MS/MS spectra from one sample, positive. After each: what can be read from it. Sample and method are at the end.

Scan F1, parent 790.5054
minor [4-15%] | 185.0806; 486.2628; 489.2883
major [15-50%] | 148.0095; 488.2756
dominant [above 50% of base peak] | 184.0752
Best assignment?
Best ion formula, uncertain: C43H78KNO7P+. This ion alone may not settle the call. Estimated probability 0.52. tR 485 s.
Peak assignments: 184.0752 C12H10NO+

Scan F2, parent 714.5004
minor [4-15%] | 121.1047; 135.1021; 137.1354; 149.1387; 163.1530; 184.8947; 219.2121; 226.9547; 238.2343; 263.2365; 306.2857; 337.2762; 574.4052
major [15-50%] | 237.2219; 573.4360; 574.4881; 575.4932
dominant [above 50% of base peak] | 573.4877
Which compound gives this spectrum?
Best ion formula, uncertain: C39H73NO8P+. Likely class: Glycerophospholipids. Estimated probability 0.76. tR 526 s.
Peak assignments: 135.1021 C6H15O3+; 219.2121 C16H27+; 237.2219 C16H29O+; 263.2365 C18H31O+; 573.4877 C37H65O4+

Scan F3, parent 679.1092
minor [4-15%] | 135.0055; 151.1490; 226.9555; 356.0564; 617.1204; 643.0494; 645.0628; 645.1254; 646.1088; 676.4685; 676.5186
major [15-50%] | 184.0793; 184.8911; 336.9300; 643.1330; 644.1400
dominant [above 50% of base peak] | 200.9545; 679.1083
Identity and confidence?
Mass differences fit H2S to 645.1254, HCl to 643.1330. Low-mass fragments fit 151.1490 C11H19+. tR 538 s.

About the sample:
Source given for the study: animalia
Acquired on: maXis
Preparation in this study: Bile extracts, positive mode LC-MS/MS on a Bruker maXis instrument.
Material: bile
Method: positive mode LC-MS/MS, maXis
Project: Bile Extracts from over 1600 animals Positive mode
